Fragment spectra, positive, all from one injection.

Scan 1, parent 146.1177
DOMINANT (50-100%): 87.044 [C4H7O2+ (loss of C3H9N)]
MAJOR (15-50%): 104.071 [C4H10NO2+ (loss of C3H6)] / 128.019 / 146.118 [C7H16NO2+ precursor]
MINOR (4-15%): 60.081 [C3H10N+ (loss of C4H6O2)] / 86.060 [C4H8NO+ (loss of C3H8O)] / 100.024 / 110.009
TRACE (0-4%): 60.056
Assignment: Ion formula C7H16NO2+; adduct and structure open. A better scan would help confirm this. Observed at 0.6 min.

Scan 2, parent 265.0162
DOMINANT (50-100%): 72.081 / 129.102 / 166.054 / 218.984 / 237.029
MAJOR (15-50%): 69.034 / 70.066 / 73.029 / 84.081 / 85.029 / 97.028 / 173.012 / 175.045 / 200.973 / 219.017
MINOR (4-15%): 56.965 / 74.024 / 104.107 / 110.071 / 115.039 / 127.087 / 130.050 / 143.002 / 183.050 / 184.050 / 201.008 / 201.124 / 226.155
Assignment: By mass alone: 97.028 C5H5O2+, 85.029 C4H5O2+, 74.024 C2H4NO2+, 69.034 C4H5O+. Observed at 0.6 min.

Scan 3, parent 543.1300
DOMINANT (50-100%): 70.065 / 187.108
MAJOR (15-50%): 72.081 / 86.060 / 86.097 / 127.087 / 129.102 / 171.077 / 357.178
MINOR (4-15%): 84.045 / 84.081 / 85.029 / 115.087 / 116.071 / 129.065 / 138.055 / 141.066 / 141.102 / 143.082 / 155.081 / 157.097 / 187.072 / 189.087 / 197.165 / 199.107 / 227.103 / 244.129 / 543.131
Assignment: Formula candidates: C18H27N2O17+, score 0.30. By mass alone: 171.077 C7H11N2O3+, 157.097 C7H13N2O2+, 155.081 C7H11N2O2+, 143.082 C6H11N2O2+, 141.102 C7H13N2O+, 141.066 C6H9N2O2+, 129.102 C6H13N2O+, 129.065 C5H9N2O2+, 127.087 C6H11N2O+, 116.071 C5H10NO2+, 115.087 C5H11N2O+, 86.097 C5H12N+, 86.060 C4H8NO+, 85.029 C4H5O2+, 84.081 C5H10N+, 84.045 C4H6NO+, 72.081 C4H10N+, 70.065 C4H8N+. Observed at 0.6 min.

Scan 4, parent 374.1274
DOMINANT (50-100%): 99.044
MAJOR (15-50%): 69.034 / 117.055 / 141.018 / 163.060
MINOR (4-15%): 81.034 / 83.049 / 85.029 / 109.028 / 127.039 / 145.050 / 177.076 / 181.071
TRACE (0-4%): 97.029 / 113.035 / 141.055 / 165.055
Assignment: Formula candidates: C16H24NO7S+, score 0.78. If C16H24NO7S+: peaks explained: 181.071 C6H13O6+, 177.076 C7H13O5+, 163.060 C6H11O5+, 145.050 C6H9O4+, 141.018 C6H5O4+, 127.039 C6H7O3+, 117.055 C5H9O3+, 109.028 C6H5O2+, 99.044 C5H7O2+, 85.029 C4H5O2+, 83.049 C5H7O+, 81.034 C5H5O+, 69.034 C4H5O+. Observed at 0.7 min.

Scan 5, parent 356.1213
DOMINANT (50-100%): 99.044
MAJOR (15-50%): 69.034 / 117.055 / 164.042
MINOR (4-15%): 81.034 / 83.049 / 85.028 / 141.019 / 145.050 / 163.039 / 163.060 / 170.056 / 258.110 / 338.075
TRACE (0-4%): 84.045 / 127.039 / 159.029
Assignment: By mass alone: 145.050 C6H9O4+, 141.019 C6H5O4+, 117.055 C5H9O3+, 99.044 C5H7O2+, 85.028 C4H5O2+, 69.034 C4H5O+. Observed at 0.8 min.

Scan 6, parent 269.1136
DOMINANT (50-100%): 211.108 [C10H15N2O3+ (loss of C2H2O2)] / 269.113 [C12H17N2O5+ precursor]
MINOR (4-15%): 56.050 [C3H6N+] / 82.065 [C5H8N+] / 114.055 [C5H8NO2+] / 142.086 [C7H12NO2+] / 183.113 [C9H15N2O2+ (loss of C3H2O3)] / 197.093 [C9H13N2O3+ (loss of C3H4O2)]
TRACE (0-4%): 137.046
Assignment: Ion C12H17N2O5+, likely [M+H]+ of C12H16N2O5; structure open. Observed at 1.2 min.

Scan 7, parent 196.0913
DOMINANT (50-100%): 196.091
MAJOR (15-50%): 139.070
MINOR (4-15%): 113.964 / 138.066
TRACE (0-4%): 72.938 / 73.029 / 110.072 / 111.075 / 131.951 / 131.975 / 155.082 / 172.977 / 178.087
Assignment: Likely iron adduct ion: FeC10H20+. Observed at 3.1 min.

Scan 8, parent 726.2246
DOMINANT (50-100%): 163.039 [C9H7O3+] / 283.060 [C16H11O5+] / 325.071 [C18H13O6+]
MAJOR (15-50%): 137.023 [C7H5O3+] / 233.045 [C12H9O5+] / 301.072
MINOR (4-15%): 95.050 [C6H7O+] / 111.044 [C6H7O2+] / 129.055 [C6H9O3+] / 139.039 [C7H7O3+] / 147.045 [C9H7O2+] / 148.097 / 161.060 [C10H9O2+] / 171.066 [C8H11O4+] / 175.061 [C7H11O5+] / 181.050 [C9H9O4+] / 191.034 [C10H7O4+] / 217.072 [C9H13O6+] / 255.067 / 343.082 [C18H15O7+] / 517.133 [C25H25O12+] / 609.534
Assignment: Ion formula probably C32H40NO18+. Observed at 4.0 min.

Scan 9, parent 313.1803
DOMINANT (50-100%): 145.101 [C11H13+] / 214.032 / 313.181 [C20H25O3+ precursor]
MAJOR (15-50%): 69.034 [C4H5O+] / 91.055 [C7H7+] / 93.070 [C7H9+] / 105.070 [C8H9+] / 117.070 [C9H9+] / 145.065 [C10H9O+] / 147.081 [C10H11O+] / 161.060 [C10H9O2+] / 227.143 [C16H19O+ (loss of C4H6O2)] / 231.035 / 267.174 [C19H23O+ (loss of CH2O2)] / 295.169 [C20H23O2+ (loss of H2O)]
MINOR (4-15%): 67.055 [C5H7+] / 79.055 [C6H7+] / 107.086 [C8H11+] / 119.086 [C9H11+] / 121.065 [C8H9O+] / 131.086 [C10H11+] / 135.117 [C10H15+] / 143.085 [C11H11+] / 171.081 [C12H11O+] / 173.096 [C12H13O+] / 209.133 [C16H17+] / 221.133 [C17H17+ (loss of C3H8O3)] / 277.159 [C20H21O+ (loss of 2 H2O)]
Assignment: Ion formula C20H25O3+; adduct and structure open. Observed at 8.9 min.
Possible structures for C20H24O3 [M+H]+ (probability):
- C#CC1(O)CCC2C3CC(=O)C4=CC(=O)CCC4C3CCC21C: 18%
- C=C1CC2C3CCC(=O)C3(C)CCC2C2(C)C1=CC(=O)C1OC12: 5%
- CC12CCC3C(C=CC4=CC(=O)C5COCC43C5)C1CCC2=O: 4%
- other: 73%

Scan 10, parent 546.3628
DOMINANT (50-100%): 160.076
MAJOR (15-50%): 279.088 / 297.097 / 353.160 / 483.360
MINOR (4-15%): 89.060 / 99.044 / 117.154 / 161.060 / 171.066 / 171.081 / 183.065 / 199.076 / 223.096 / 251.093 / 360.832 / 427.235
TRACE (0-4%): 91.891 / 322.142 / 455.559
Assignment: By mass alone: 99.044 C5H7O2+, 89.060 C4H9O2+. Observed at 11.4 min.

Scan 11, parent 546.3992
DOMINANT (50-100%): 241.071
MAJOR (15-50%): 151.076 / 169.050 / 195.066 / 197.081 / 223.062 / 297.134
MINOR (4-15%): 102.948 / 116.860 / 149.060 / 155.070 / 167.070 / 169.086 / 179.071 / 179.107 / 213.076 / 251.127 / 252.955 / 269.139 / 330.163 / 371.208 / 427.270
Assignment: By mass alone: 169.050 C8H9O4+, 151.076 C9H11O2+. Observed at 12.0 min.

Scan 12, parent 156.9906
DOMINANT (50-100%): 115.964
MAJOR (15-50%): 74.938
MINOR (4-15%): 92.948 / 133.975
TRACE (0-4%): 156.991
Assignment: Likely inorganic or metal-containing ion. Observed at 14.0 min.

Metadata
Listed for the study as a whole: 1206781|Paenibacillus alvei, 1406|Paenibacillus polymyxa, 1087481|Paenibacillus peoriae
Acquired on: Q Exactive
Study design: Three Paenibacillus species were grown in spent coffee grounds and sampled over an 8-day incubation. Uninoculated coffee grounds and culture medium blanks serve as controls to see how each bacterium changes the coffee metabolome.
This injection: time: 4 days; extract: methanol-water 1:1; treatment: uninoculated control; material: spent coffee grounds; method: C18 positive mode Q Exactive
Title: Paenibacillus in spent coffee grounds
Keywords: Paenibacillus, Coffee, Food
